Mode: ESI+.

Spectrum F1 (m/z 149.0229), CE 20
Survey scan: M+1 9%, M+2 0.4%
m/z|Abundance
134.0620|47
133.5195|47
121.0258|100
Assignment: Ion formula C8H5O3+; adduct and structure open. Possibly formed in the source. Retention time: 1.2 min.

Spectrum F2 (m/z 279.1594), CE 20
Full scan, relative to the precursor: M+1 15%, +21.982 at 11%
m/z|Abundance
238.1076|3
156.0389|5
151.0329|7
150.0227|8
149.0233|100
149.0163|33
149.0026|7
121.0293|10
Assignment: Ion formula C16H23O4+; adduct and structure open. Class: Benzene and substituted derivatives. A better scan would help confirm this. Retention time: 1.3 min.
Ranked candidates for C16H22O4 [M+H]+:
- 9% Dibutyl phthalate, CCCCOC(=O)c1ccccc1C(=O)OCCCC
- 6% 2-O-butan-2-yl 1-O-butyl benzene-1,2-dicarboxylate, CCCCOC(=O)c1ccccc1C(=O)OC(C)CC
- 85% something else
Assigned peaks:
- 121.0293 = C7H5O2+ loss of C9H18O2
- 149.0233 = C8H5O3+ loss of C8H18O

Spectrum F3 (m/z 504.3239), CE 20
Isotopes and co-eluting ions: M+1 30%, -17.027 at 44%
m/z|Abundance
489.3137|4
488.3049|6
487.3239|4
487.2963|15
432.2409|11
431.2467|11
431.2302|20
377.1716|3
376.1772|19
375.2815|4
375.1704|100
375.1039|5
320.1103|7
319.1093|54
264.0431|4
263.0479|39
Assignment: [M+NH4]+ of C29H43O4P; best candidate, uncertain: CC(C)(C)c1cc2c(c(C(C)(C)C)c1)OP(=O)(O)Oc1c(cc(C(C)(C)C)cc1C(C)(C)C)C2. Retention time: 1.8 min.
Ranked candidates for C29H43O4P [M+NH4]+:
- 60% CC(C)(C)c1cc2c(c(C(C)(C)C)c1)OP(=O)(O)Oc1c(cc(C(C)(C)C)cc1C(C)(C)C)C2
- 40% something else
Assigned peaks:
- 319.1093 = C17H20O4P+ loss of C12H27N
- 375.1704 = C21H28O4P+ loss of C8H19N
- 376.1772 = C21H29O4P+•
- 432.2409 = C25H37O4P+•
- 487.2963 = C29H44O4P+ loss of NH3

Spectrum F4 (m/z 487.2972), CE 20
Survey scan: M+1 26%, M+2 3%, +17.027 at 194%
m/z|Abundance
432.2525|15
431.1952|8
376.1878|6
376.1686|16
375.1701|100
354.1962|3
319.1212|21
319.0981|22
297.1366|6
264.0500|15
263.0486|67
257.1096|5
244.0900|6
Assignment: Best ion formula, uncertain: C29H44O4P+. A better scan would help confirm this. Retention time: 1.8 min.

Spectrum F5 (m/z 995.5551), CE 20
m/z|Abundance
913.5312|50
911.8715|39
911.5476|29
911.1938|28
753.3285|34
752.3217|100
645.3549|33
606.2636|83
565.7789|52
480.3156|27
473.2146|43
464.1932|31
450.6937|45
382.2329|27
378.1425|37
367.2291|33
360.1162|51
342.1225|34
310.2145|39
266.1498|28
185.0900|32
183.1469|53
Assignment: Likely multiply charged ion. Another ion of the same compound would help confirm this. The spectrum may be mixed. Retention time: 1.8 min.

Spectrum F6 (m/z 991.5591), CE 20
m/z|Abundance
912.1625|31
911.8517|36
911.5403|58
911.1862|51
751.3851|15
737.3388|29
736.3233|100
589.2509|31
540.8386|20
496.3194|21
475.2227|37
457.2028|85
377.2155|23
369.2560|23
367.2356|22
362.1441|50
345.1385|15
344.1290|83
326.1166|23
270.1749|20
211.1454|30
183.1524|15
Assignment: Likely multiply charged ion. Another ion of the same compound would help confirm this. The spectrum may be mixed. Retention time: 2.0 min.

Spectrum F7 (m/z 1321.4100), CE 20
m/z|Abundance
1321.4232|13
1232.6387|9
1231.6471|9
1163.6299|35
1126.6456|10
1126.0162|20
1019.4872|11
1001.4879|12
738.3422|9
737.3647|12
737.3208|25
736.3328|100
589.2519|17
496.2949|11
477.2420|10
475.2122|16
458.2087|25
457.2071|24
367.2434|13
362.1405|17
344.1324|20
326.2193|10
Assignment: Likely multiply charged ion. Another ion of the same compound would help confirm this. The spectrum may be mixed. Retention time: 2.0 min.

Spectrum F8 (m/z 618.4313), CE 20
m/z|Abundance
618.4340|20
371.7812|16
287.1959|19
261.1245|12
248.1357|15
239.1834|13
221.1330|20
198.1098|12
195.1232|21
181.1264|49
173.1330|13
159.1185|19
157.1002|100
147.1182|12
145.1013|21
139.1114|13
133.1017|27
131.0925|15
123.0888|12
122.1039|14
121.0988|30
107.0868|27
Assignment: By mass alone: 173.1330 C13H17+, 145.1013 C11H13+, 133.1017 C10H13+. No confident formula. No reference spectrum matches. Retention time: 2.0 min.

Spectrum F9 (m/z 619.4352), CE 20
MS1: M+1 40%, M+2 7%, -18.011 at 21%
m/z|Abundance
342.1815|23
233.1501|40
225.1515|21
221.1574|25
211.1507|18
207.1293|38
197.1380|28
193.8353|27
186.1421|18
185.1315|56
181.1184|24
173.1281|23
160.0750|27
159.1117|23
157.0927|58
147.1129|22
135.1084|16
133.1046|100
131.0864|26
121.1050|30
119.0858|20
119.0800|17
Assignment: By mass alone: 131.0864 C10H11+, 119.0858 C9H11+. No confident formula. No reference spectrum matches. Retention time: 2.0 min.

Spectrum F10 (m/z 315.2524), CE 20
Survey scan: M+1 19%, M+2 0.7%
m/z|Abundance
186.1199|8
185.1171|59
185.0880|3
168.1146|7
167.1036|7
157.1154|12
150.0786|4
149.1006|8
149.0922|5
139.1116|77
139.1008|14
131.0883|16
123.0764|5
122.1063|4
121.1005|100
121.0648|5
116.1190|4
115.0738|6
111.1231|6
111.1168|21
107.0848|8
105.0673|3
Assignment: C18H35O4+; most likely C18H34O4 as [M+H]+. No structure assigned. Class: Fatty Acyls. A better scan would help confirm this. Retention time: 2.3 min.
Ranked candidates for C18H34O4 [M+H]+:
- 29% Dibutyl sebacate, CCCCOC(=O)CCCCCCCCC(=O)OCCCC
- 3% 10-octoxy-10-oxodecanoic acid, CCCCCCCCOC(=O)CCCCCCCCC(=O)O
- 3% bis(2-methylpropyl) decanedioate, CC(C)COC(=O)CCCCCCCCC(=O)OCC(C)C
- 65% something else
Assigned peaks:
- 107.0848 = C8H11+
- 111.1168 = C8H15+
- 121.0648 = C8H9O+ loss of C10H26O3
- 139.1116 = C9H15O+ loss of C9H20O3
- 185.1171 = C10H17O3+ loss of C8H18O

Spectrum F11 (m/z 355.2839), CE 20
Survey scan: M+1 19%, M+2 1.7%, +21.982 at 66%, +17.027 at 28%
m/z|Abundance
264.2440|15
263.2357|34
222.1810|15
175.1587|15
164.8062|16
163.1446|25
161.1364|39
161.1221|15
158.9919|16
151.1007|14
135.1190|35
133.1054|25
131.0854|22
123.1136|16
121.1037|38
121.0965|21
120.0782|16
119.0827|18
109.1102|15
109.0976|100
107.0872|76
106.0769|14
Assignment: Best ion formula, uncertain: C21H39O4+. Much of the strong signal is not assigned to this ion. Retention time: 2.3 min.

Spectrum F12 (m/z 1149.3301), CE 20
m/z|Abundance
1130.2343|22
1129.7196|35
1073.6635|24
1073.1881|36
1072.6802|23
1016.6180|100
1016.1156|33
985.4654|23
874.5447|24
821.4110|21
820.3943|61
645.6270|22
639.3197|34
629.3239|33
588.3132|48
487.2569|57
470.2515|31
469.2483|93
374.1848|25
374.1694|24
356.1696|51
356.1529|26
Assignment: Likely multiply charged ion. Another ion of the same compound would help confirm this. The spectrum may be mixed. Retention time: 2.5 min.

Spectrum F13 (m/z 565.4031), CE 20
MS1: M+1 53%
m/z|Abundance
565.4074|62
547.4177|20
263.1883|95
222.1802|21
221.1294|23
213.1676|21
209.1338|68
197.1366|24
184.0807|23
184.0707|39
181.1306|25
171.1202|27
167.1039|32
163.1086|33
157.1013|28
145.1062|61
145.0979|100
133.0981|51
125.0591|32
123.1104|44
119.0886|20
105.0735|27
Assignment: By mass alone: 157.1013 C12H13+. No confident formula. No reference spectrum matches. Retention time: 2.5 min.

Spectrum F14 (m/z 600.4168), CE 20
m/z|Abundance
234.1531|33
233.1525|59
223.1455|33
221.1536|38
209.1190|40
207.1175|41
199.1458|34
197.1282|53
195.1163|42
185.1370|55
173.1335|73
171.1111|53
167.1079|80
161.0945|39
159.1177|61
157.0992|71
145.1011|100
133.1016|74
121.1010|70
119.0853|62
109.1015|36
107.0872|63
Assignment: By mass alone: 173.1335 C13H17+, 167.1079 C10H15O2+, 159.1177 C12H15+, 145.1011 C11H13+, 133.1016 C10H13+, 119.0853 C9H11+, 109.1015 C8H13+. No confident formula. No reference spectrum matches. Retention time: 2.6 min.

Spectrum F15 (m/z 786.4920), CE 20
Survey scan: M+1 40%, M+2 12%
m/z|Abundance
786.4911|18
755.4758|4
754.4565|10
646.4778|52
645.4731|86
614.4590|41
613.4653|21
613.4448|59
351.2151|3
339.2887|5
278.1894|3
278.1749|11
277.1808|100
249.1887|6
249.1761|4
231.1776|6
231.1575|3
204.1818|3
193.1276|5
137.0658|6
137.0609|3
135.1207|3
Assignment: Best ion formula, uncertain: C41H73NO11P+. Retention time: 2.6 min.
Ranked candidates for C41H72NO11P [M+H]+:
- 6% CCCCCC=CCC=CCCCCCCCC(=O)OC(COC(=O)CC=CCC1C(O)CC(O)C1C=CC(O)CCCCC)COP(=O)(O)OCCN
- 4% CCCCCCC=CCCCCCCCC(=O)OCC(COP(=O)(O)OCCN)OC(=O)CCCC=CCC1C(O)CC(=O)C1C=CC(O)CCCCC
- 4% CCCCCC=CCC=CCCCCCCCC(=O)OCC(COP(=O)(O)OCCN)OC(=O)CC=CCC1C(O)CC(O)C1C=CC(O)CCCCC
- 4% CCC=CCC(O)C=CC1C2CC(OO2)C1CC=CCCCC(=O)OC(COC(=O)CCCCCCCCCCCCCCC)COP(=O)(O)OCCN
- 82% something else
Assigned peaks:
- 277.1808 = C17H25O3+
- 278.1749 = C16H24NO3+
- 339.2887 = C21H39O3+
- 613.4653 = C35H65O8+ loss of C6H8NO3P
- 645.4731 = C39H65O7+ loss of C2H8NO4P
- 646.4778 = C35H69NO7P+ loss of C6H4O4
- 786.4911 = C41H73NO11P+ precursor

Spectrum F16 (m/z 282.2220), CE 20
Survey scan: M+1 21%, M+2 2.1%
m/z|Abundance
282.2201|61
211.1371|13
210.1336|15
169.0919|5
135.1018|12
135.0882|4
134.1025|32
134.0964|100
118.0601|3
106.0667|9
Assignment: Best ion formula, uncertain: C20H28N+. A better scan would help confirm this. Retention time: 2.6 min.
Ranked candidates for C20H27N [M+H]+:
- 28% N-phenyl-4-(2,4,4-trimethylpentan-2-yl)aniline, CC(C)(C)CC(C)(C)c1ccc(Nc2ccccc2)cc1
- 8% DBDPA, CC(C)(C)c1ccc(Nc2ccc(C(C)(C)C)cc2)cc1
- 64% something else
Assigned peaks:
- 134.0964 = C9H12N+ loss of C11H16
- 211.1371 = C15H17N+•
- 282.2201 = C20H28N+ precursor

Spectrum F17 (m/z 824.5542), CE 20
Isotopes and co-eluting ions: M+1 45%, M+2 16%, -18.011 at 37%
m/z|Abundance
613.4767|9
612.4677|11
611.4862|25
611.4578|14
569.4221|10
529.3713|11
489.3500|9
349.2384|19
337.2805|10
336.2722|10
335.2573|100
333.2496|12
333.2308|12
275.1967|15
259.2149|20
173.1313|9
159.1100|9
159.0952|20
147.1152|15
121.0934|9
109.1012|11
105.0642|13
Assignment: By mass alone: 109.1012 C8H13+. No confident formula. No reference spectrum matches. Retention time: 3.0 min.

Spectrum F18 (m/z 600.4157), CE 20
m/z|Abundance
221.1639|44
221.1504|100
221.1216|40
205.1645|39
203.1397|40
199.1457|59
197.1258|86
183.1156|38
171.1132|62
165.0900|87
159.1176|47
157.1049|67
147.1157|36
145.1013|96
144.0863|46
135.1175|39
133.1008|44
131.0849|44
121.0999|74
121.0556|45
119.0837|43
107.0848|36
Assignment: By mass alone: 159.1176 C12H15+, 145.1013 C11H13+, 135.1175 C10H15+, 133.1008 C10H13+. No confident formula. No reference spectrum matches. Retention time: 3.0 min.

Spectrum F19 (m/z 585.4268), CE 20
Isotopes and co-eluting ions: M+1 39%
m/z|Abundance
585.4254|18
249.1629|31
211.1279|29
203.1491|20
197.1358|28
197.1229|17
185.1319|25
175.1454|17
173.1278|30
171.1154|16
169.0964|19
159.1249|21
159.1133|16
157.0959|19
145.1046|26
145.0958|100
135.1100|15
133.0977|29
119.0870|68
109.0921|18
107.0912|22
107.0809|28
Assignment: Best ion formula, uncertain: C40H57O3+. Much of the strong signal is not assigned to this ion. Retention time: 3.1 min.

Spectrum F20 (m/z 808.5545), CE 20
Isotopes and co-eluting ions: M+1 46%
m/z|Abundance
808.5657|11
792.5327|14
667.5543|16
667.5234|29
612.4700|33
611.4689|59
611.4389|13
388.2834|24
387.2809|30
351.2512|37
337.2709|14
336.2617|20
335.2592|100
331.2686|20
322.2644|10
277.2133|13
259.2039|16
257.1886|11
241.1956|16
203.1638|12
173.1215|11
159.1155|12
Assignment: Likely the lipid PE 40:6;O (C45H78NO9P, [M+H]+). A better scan would help confirm this. Retention time: 3.2 min.
Assigned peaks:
- 203.1638 = C11H23O3+
- 241.1956 = C18H25+
- 257.1886 = C18H25O+
- 259.2039 = C18H27O+
- 335.2592 = C21H35O3+
- 351.2512 = C21H35O4+
- 388.2834 = C24H38NO3+
- 792.5327 = C45H77O9P+•

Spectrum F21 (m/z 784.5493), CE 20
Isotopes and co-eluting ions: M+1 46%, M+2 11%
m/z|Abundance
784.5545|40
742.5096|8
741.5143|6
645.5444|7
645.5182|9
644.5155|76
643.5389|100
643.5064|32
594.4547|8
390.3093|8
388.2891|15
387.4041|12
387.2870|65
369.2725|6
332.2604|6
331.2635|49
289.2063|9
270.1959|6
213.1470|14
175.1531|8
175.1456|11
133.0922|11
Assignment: Best ion formula, uncertain: C43H79NO9P+. Class: Glycerophospholipids. Retention time: 3.2 min.
Assigned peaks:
- 213.1470 = C12H21O3+
- 331.2635 = C22H35O2+
- 332.2604 = C21H34NO2+
- 387.2870 = C25H39O3+
- 643.5064 = C37H72O6P+ loss of C6H7NO3
- 644.5155 = C40H71NO3P+ loss of C3H8O6
- 645.5444 = C41H73O5+ loss of C2H6NO4P
- 784.5545 = C43H79NO9P+ precursor

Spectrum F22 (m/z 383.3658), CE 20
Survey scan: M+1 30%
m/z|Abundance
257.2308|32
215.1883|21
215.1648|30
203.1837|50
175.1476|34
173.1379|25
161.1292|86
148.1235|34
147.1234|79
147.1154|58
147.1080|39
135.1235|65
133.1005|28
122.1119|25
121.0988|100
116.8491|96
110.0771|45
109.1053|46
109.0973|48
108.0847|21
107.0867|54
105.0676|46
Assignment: Best ion formula, uncertain: C28H47+. Much of the strong signal is not assigned to this ion. Retention time: 3.3 min.

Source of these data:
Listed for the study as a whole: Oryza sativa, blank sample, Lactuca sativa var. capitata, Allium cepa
Instrument: Waters Xevo G2 Q-Tof
Run details: cultivar: Okayama saradana; tissue: leaf, stem base; organism: Lactuca sativa var. capitata; growth med: soil (promix and vermiculite)
Project: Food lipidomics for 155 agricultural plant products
